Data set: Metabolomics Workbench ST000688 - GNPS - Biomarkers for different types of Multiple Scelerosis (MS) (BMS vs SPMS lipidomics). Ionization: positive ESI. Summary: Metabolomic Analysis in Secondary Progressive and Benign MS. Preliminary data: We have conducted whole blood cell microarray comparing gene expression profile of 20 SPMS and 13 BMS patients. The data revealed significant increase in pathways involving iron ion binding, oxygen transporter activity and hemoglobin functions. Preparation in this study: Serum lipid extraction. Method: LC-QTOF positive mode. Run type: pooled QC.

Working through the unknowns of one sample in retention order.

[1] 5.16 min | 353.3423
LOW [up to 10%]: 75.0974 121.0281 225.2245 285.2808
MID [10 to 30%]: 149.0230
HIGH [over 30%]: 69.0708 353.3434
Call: Mass differences fit C5H8 to 285.2808. C23H45O2+; most likely C23H44O2 as [M+H]+. No structure assigned. A better scan would help confirm this. Confidence 0.73.
Chance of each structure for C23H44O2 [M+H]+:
  3-methylbut-3-enyl octadecanoate, C=C(C)CCOC(=O)CCCCCCCCCCCCCCCCC 32%
  other 68%

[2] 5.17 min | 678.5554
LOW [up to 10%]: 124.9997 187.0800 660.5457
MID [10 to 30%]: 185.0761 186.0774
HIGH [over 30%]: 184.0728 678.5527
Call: Candidate ion formulas, none certain: C36H77N3O6P+, score 0.47.

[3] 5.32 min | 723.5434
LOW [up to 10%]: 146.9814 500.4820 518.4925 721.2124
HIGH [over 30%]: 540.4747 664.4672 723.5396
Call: Mass differences fit C3H9N to 664.4672. A weak lead: SM 34:2;O2, C39H77N2O6P, [M+Na]+. Confidence 0.55.

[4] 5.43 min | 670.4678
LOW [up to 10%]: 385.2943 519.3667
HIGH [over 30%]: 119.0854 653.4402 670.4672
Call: Mass differences fit NH3 to 653.4402. C40H64NO7+; most likely C40H60O7 as [M+NH4]+. No structure assigned. Confidence 0.79.
Chance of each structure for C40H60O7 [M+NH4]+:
  CCCCCCCCCCCCCCCCCC(=O)OCC(O)C1OC(c2ccc(C)cc2)OC2COC(c3ccc(C)cc3)OC21 30%
  CCCCCCCCCCCCCCCCCC(=O)OCC(O)C1OC(c2ccc(C)c(C)c2)OC2COC(c3ccccc3)OC21 (in silico) 3%
  CCCCCCCCCCCCCCCC(=O)OCC(O)C1OC(c2ccc(CC)cc2)OC2COC(c3ccc(CC)cc3)OC21 (in silico) 3%
  other 64%

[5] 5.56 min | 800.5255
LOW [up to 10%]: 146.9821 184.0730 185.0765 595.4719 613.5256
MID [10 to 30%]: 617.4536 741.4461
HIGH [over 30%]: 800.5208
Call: A weak lead: PC 36:6, C44H76NO8P, [M+Na]+. Confidence 0.60.

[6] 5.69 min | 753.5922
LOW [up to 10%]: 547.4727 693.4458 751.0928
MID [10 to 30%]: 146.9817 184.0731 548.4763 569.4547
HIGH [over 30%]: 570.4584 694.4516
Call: Best ion formula, uncertain: C43H82N2O6P+.

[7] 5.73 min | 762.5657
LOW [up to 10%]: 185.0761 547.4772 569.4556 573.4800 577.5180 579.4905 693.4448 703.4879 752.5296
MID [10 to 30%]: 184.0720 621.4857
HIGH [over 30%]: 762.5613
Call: A weak lead: PS O-35:1, C41H80NO9P, [M+H]+. Confidence 0.65.

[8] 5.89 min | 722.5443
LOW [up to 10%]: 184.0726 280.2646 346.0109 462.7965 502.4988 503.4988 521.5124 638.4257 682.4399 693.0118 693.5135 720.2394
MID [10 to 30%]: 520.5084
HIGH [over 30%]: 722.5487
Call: Likely the lipid PC O-34:4 (C42H78NO7P, [M+H-H2O]+). A better scan would help confirm this. Confidence 0.71.

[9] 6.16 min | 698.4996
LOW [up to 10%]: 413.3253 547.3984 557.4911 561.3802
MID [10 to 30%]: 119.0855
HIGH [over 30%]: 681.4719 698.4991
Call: Mass differences fit NH3 to 681.4719. Best ion formula, uncertain: C42H68NO7+. Confidence 0.58.
Chance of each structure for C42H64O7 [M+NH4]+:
  CCCCCCCCCCCCCCCCCC(=O)OCC(O)C1OC(c2ccc(C)c(C)c2)OC2COC(c3ccc(C)c(C)c3)OC21 14%
  other 86%

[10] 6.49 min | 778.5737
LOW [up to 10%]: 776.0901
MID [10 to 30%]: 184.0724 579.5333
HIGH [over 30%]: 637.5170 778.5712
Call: Best ion formula, uncertain: C45H81NO7P+. A better scan would help confirm this. Confidence 0.72.

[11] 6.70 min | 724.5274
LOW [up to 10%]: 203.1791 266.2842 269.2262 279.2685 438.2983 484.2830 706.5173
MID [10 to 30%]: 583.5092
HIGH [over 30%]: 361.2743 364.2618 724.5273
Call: Mass differences fit C2H8NO4P to 583.5092. A weak lead: PE O-36:5, C41H74NO7P, [M+H]+. Confidence 0.59.

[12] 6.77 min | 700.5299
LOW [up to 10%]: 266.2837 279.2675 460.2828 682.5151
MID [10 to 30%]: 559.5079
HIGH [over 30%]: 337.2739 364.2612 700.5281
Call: Mass differences fit C2H8NO4P to 559.5079. A weak lead: PE O-34:3, C39H74NO7P, [M+H]+. Confidence 0.58.

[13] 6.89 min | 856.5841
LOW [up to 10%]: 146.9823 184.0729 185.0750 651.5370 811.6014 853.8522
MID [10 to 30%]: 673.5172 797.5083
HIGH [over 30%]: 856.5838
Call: Mass differences fit C3H9N to 797.5083. C48H84NNaO8P+; most likely C48H84NO8P as [M+Na]+. No structure assigned. Likely class: Glycerophospholipids. Confidence 0.87.

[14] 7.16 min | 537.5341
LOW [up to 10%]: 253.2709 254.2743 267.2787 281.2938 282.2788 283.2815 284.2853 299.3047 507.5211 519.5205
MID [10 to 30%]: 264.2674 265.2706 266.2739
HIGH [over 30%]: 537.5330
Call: Mass differences fit H2O to 519.5205. Best ion formula, uncertain: C34H69N2O2+.

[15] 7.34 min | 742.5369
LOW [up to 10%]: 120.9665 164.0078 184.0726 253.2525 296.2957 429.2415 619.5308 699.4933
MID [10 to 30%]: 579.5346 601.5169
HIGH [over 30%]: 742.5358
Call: Mass differences fit C2H8NO4P to 601.5169. Best ion formula, uncertain: C39H78NNaO8P+. Likely class: Glycerophospholipids. Confidence 0.87.
